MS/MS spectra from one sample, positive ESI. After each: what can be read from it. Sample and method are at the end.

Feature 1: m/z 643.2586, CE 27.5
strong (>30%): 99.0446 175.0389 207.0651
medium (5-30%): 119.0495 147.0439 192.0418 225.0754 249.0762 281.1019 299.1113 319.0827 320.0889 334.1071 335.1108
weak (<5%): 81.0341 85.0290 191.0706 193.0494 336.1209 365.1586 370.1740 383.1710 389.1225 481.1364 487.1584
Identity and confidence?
C30H43O15+; most likely C30H42O15 as [M+H]+. No structure assigned.

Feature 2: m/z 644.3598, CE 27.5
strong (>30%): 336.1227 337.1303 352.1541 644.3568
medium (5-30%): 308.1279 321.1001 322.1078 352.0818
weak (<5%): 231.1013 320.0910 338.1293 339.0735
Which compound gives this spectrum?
Ranked ion formulas (unconfirmed): C39H50NO7+ (score 0.13, explains 100%).

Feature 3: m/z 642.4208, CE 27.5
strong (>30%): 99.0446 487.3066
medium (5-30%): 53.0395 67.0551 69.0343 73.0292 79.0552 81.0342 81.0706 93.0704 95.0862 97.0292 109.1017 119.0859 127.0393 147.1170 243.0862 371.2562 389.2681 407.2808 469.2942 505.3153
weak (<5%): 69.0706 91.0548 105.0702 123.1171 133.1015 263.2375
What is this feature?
Low-mass fragments fit 127.0393 C6H7O3+, 119.0859 C9H11+, 109.1017 C8H13+, 99.0446 C5H7O2+, 95.0862 C7H11+, 93.0704 C7H9+, 81.0706 C6H9+, 81.0342 C5H5O+.

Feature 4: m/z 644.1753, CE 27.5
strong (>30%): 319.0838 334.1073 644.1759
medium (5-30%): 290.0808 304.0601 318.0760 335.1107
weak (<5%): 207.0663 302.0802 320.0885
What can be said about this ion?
Ranked ion formulas (unconfirmed): C32H31NNaO12+ (score 0.12, explains 100%).

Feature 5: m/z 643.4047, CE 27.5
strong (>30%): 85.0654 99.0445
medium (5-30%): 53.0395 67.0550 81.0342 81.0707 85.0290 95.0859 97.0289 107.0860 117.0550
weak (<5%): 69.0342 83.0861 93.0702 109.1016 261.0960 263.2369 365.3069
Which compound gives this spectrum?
Main product ions: 117.0550 C5H9O3+, 99.0445 C5H7O2+, 85.0654 C5H9O+, 81.0707 C6H9+, 81.0342 C5H5O+, 67.0550 C5H7+. Best ion formula, uncertain: C34H59O11+.

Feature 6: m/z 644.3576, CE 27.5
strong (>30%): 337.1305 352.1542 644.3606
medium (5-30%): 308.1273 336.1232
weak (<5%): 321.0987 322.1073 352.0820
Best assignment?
Ranked ion formulas (unconfirmed): C39H50NO7+ (score 0.48, explains 100%).

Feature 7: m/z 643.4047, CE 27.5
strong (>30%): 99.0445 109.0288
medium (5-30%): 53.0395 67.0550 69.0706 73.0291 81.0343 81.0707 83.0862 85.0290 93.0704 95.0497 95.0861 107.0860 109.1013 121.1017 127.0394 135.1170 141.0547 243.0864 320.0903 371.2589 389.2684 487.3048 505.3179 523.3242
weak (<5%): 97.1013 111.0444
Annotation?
Low-mass fragments fit 127.0394 C6H7O3+, 109.1013 C8H13+, 109.0288 C6H5O2+, 107.0860 C8H11+, 99.0445 C5H7O2+, 95.0861 C7H11+, 85.0290 C4H5O2+, 73.0291 C3H5O2+.

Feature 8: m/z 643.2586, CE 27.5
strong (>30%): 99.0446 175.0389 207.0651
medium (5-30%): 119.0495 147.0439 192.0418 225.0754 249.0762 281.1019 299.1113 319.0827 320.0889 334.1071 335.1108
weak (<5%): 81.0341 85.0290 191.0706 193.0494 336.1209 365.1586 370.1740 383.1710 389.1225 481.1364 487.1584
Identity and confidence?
C30H43O15+; most likely C30H42O15 as [M+H]+. No structure assigned.

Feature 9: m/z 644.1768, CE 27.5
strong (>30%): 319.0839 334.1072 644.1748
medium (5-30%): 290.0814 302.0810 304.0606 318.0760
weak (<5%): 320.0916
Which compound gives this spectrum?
Ranked ion formulas (unconfirmed): C34H30NO12+ (score 0.53, explains 100%).

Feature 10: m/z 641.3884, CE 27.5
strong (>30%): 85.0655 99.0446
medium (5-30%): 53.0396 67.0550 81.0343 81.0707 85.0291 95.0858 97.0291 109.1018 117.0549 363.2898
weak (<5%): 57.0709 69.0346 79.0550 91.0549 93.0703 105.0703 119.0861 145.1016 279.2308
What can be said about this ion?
Ranked ion formulas (unconfirmed): C34H57O11+ (score 0.46, explains 71%). Low-mass fragments fit 117.0549 C5H9O3+, 109.1018 C8H13+, 99.0446 C5H7O2+, 97.0291 C5H5O2+, 95.0858 C7H11+, 85.0655 C5H9O+, 85.0291 C4H5O2+.

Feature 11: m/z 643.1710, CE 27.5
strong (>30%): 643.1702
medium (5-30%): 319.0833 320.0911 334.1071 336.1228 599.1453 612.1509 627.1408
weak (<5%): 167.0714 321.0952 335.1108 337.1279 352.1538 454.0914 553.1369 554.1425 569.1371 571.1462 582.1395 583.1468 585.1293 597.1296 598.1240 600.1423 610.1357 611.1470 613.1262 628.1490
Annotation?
Precursor loses CH4O to 611.1470, C2H6O to 597.1296.

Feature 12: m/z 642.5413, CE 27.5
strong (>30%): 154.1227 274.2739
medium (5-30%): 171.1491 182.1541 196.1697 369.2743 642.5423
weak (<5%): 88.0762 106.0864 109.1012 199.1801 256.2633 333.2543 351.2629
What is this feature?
Ranked ion formulas (unconfirmed): C36H72N3O6+ (score 0.16, explains 98%). Low-mass fragments fit 171.1491 C9H19N2O+, 154.1227 C9H16NO+.

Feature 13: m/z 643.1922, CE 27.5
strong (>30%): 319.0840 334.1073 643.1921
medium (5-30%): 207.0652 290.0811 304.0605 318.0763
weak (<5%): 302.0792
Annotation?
Ranked ion formulas (unconfirmed): C34H31N2O11+ (score 0.27, explains 96%).

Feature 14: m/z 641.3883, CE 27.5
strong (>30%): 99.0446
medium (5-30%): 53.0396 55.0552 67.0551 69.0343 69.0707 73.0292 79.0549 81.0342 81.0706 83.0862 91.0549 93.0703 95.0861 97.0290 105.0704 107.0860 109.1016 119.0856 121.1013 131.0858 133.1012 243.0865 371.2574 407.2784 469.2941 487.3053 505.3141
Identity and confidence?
Best ion formula, uncertain: C34H57O11+.

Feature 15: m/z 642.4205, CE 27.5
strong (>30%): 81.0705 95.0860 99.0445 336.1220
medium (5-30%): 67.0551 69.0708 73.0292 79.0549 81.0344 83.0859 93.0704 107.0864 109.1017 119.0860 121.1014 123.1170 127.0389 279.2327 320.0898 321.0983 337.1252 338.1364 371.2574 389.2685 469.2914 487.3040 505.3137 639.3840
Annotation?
Low-mass fragments fit 127.0389 C6H7O3+, 123.1170 C9H15+, 109.1017 C8H13+, 99.0445 C5H7O2+, 95.0860 C7H11+, 93.0704 C7H9+, 81.0705 C6H9+, 79.0549 C6H7+.

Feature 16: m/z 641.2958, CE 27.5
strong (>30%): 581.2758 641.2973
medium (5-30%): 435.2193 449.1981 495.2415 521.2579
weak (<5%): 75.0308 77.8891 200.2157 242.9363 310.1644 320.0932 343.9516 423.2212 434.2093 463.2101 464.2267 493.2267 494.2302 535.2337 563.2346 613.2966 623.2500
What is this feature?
Main product ions: 581.2758 C34H37N4O5+, 535.2337 C32H31N4O4+, 493.2267 C35H29N2O+, 435.2193 C28H27N4O+, 320.0932 C19H14NO4+, 310.1644 C16H24NO5+. Best ion formula, uncertain: C36H41N4O7+.
Possible structures for C36H40N4O7 [M+H]+ (probability): CCC1c2cc3[nH]c4c(c3C)C(=O)C(O)(C(=O)OC)c4c3nc(cc4[nH]c(cc(n2)C1C)c(C(C)=O)c4C)C(C)C3CCC(=O)OC: 15% | CCC1=C(C)C2=CC3=NC(=C(C)C3=CO)C=C3NC(=C(CC(=O)OC)C4=NC(=CC1=N2)C(C)=C4C(=O)OC)C(CCC(=O)OC)C3C: 9% | CCc1c(C)c2[nH]c1=Cc1[nH]c3c(c1C)C(=O)C(C)(C(=O)OC)C3=C1NC(=Cc3[nH]c(c(C(=O)O)c3C)C=2)C(C)C1CCC(=O)OC: 4% | other: 72%

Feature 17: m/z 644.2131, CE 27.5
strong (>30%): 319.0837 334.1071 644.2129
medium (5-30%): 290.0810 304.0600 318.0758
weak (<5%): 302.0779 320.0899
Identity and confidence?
Ranked ion formulas (unconfirmed): C35H34NO11+ (score 0.55, explains 100%). Assuming C35H34NO11+: assigned ions: 334.1071 C20H16NO4+, 318.0758 C19H12NO4+.

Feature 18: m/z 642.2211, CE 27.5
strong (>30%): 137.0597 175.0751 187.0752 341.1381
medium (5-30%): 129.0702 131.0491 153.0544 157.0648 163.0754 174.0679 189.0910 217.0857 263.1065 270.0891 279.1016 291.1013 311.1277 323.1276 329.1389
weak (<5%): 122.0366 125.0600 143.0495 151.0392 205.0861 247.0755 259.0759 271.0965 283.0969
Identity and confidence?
Ranked ion formulas (unconfirmed): C25H40NO18+ (score 0.19, explains 100%); C23H41NNaO18+ (score 0.19, explains 100%). Low-mass fragments fit 129.0702 C10H9+.

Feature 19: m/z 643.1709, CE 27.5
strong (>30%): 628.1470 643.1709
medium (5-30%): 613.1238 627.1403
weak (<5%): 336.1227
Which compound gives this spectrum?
Ranked ion formulas (unconfirmed): C37H27N2O9+ (score 0.23, explains 92%).

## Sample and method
Species named by the depositors: Coptis chinensis
MS platform: Q Exactive
Dataset: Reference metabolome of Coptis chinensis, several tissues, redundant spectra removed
